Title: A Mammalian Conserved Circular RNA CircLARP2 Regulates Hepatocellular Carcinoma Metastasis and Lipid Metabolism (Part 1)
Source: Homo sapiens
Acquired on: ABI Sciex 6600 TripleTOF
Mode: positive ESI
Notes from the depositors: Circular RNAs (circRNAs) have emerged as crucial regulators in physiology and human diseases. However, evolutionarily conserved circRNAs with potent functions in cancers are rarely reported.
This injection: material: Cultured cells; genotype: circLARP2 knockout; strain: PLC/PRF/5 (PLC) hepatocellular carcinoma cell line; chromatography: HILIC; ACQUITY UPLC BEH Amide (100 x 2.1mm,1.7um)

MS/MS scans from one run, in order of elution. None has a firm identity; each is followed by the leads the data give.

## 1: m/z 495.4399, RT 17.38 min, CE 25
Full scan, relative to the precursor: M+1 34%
[81.0703,11] <C6H9+>
[83.0859,8] <C6H11+>
[85.1015,16] <C6H13+>
[95.0858,26] <C7H11+>
[97.1014,8] <C7H13+>
[109.1012,18] <C8H13+>
[111.1168,5] <C8H15+>
[123.1167,8] <C9H15+>
[137.1322,4] <C10H17+>
[183.1740,7] <C12H23O+>
[211.2052,14] <C14H27O+>
[383.1395,9]
[439.2028,16]
[495.4396,100] <C31H59O4+ precursor>
Call: Tentative composition C31H59O4+.

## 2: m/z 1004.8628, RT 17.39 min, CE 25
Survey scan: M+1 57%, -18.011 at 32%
[81.0704,87] <C6H9+>
[83.0858,41] <C6H11+>
[93.0702,34] <C7H9+>
[95.0857,93] <C7H11+>
[107.0856,29] <C8H11+>
[109.1013,53] <C8H13+>
[119.0856,29] <C9H11+>
[121.1010,57] <C9H13+>
[123.1164,32] <C9H15+>
[133.1008,36] <C10H13+>
[135.1166,47] <C10H15+>
[658.5851,96]
[659.5870,100] <C42H77NO4+•>
[705.5710,34] <C46H75NO4+•>
Call: Tentative composition C65H114NO6+.

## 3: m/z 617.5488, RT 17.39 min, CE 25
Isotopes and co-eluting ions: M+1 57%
[81.0703,13] <C6H9+>
[83.0859,13] <C6H11+>
[95.0858,17] <C7H11+>
[97.1014,12] <C7H13+>
[107.0856,3] <C8H11+>
[109.1012,11] <C8H13+>
[111.1169,6] <C8H15+>
[121.1011,8] <C9H13+>
[123.1168,5] <C9H15+>
[135.1166,10] <C10H15+>
[149.1322,5] <C11H17+>
[265.2518,7] <C18H33O+>
[279.2675,6] <C19H35O+>
[617.5487,100] <C40H73O4+ precursor>
Call: Tentative composition C40H73O4+.

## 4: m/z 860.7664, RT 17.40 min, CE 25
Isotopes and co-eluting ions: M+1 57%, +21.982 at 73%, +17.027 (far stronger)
[81.0702,21] <C6H9+>
[83.0859,16] <C6H11+>
[95.0858,27] <C7H11+>
[109.1012,20] <C8H13+>
[184.0731,15] <C9H12O4+•>
[561.4862,100]
[563.5030,17] <C36H67O4+>
[575.5023,71] <C37H67O4+>
[578.5878,49] <C38H76NO2+>
[587.5005,15]
[589.5178,81] <C38H69O4+>
[603.5294,17]
[606.6158,21]
[842.8314,19]
Call: The ion is C54H102NO6+.

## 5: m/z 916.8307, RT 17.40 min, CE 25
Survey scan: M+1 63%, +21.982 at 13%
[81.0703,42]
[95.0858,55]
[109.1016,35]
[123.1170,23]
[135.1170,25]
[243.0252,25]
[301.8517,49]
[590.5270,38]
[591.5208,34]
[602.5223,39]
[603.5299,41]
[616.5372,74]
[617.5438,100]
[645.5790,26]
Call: The ion is C58H110NO6+.

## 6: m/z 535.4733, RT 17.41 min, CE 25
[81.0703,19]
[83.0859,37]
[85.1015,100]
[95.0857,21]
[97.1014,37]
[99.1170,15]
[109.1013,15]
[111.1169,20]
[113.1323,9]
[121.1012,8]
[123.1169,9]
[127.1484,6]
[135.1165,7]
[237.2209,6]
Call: Fragments with one fitting formula: 135.1165 C10H15+, 127.1484 C9H19+, 123.1169 C9H15+, 121.1012 C9H13+, 113.1323 C8H17+, 111.1169 C8H15+, 109.1013 C8H13+, 99.1170 C7H15+, 97.1014 C7H13+, 95.0857 C7H11+, 85.1015 C6H13+, 83.0859 C6H11+, 81.0703 C6H9+. The spectrum may be mixed.

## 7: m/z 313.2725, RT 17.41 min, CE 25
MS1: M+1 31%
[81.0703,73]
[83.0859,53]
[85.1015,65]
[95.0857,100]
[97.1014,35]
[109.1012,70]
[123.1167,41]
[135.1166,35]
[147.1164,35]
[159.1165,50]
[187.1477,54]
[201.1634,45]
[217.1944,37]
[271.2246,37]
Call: Ranked ion formulas (unconfirmed): C19H37O3+ (64% of fragment height). If C19H37O3+: fragment formulas: 217.1944 C16H25+, 159.1165 C12H15+, 147.1164 C11H15+, 135.1166 C10H15+, 123.1167 C9H15+, 109.1012 C8H13+, 97.1014 C7H13+, 95.0857 C7H11+, 85.1015 C6H13+, 83.0859 C6H11+, 81.0703 C6H9+.

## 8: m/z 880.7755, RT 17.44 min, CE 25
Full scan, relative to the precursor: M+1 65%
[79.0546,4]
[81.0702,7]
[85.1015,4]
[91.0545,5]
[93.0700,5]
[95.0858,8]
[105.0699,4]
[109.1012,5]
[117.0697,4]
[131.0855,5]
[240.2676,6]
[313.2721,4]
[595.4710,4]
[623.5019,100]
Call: Fragments with one fitting formula: 95.0858 C7H11+, 93.0700 C7H9+, 91.0545 C7H7+, 81.0702 C6H9+.

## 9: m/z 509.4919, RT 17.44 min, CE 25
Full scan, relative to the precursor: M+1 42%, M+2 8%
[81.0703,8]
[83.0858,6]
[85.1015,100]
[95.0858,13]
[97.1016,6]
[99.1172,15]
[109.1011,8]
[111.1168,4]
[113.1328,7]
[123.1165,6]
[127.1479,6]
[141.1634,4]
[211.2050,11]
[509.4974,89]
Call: Ranked ion formulas (unconfirmed): C33H65O3+ (88% of fragment height). The first would be C33H64O3 as [M+H]+. If C33H65O3+: main product ions: 211.2050 C14H27O+, 141.1634 C10H21+, 127.1479 C9H19+, 123.1165 C9H15+, 113.1328 C8H17+, 111.1168 C8H15+, 109.1011 C8H13+, 99.1172 C7H15+, 97.1016 C7H13+, 95.0858 C7H11+, 85.1015 C6H13+, 83.0858 C6H11+, 81.0703 C6H9+.

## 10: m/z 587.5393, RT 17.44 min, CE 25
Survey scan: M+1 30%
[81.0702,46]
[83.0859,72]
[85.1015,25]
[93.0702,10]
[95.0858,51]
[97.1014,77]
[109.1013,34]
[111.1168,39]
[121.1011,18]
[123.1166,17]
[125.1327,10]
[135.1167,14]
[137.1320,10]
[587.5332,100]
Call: Ranked ion formulas (unconfirmed): C39H71O3+ (96% of fragment height). The first would be C39H70O3 as [M+H]+. If C39H71O3+: peaks explained: 137.1320 C10H17+, 135.1167 C10H15+, 125.1327 C9H17+, 123.1166 C9H15+, 121.1011 C9H13+, 111.1168 C8H15+, 109.1013 C8H13+, 97.1014 C7H13+, 95.0858 C7H11+, 93.0702 C7H9+, 85.1015 C6H13+, 83.0859 C6H11+, 81.0702 C6H9+.

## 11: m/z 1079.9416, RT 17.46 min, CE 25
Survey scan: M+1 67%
[86.0968,4] <C5H12N+>
[124.9998,2]
[184.0729,100] <C5H15NO4P+>
Call: Tentative composition C65H128N2O7P+.

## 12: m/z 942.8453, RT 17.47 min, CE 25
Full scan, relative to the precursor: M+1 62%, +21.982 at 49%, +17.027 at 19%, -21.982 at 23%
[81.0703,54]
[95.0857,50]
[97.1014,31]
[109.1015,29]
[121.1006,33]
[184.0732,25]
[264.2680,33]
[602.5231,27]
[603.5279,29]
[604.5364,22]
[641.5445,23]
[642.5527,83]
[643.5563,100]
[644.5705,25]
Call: Tentative composition C60H112NO6+.

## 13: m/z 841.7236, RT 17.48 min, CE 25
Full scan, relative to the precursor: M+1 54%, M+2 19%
[83.0859,1] <C6H11+>
[95.0858,1] <C7H11+>
[97.1013,1] <C7H13+>
[109.1012,1] <C8H13+>
[537.4853,2] <C32H66NaO4+>
[551.5027,1]
[559.4679,3]
[563.5026,4]
[571.4676,1]
[573.4857,2] <C35H66NaO4+>
[577.5159,2] <C35H70NaO4+>
[585.4833,6]
[599.5005,2] <C37H68NaO4+>
[841.7230,100] <C52H98NaO6+ precursor>
Call: The ion is C52H98NaO6+. Likely class: Glycerolipids.

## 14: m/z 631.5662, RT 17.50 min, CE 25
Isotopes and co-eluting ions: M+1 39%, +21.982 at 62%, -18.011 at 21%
[81.0703,15] <C6H9+>
[83.0859,15] <C6H11+>
[93.0702,3] <C7H9+>
[95.0858,20] <C7H11+>
[97.1014,13] <C7H13+>
[109.1012,12] <C8H13+>
[111.1168,6] <C8H15+>
[121.1011,8] <C9H13+>
[123.1167,6] <C9H15+>
[135.1166,8] <C10H15+>
[149.1322,5] <C11H17+>
[265.2497,6]
[293.2830,9]
[631.5632,100] <C41H75O4+ precursor>
Call: The ion is C41H75O4+. This scan alone may not settle the call.

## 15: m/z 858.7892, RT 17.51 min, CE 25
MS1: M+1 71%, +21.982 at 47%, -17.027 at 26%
[81.0703,45] <C6H9+>
[83.0859,64] <C6H11+>
[85.1016,74] <C6H13+>
[95.0858,54] <C7H11+>
[97.1014,78] <C7H13+>
[111.1168,45] <C8H15+>
[535.5074,43] <C35H67O3+>
[559.5092,43] <C37H67O3+>
[561.5231,77] <C37H69O3+>
[563.5384,68] <C37H71O3+>
[573.4843,40]
[585.5217,55]
[587.5386,100] <C39H71O3+>
[599.5029,46]
Call: Tentative composition C55H104NO5+.
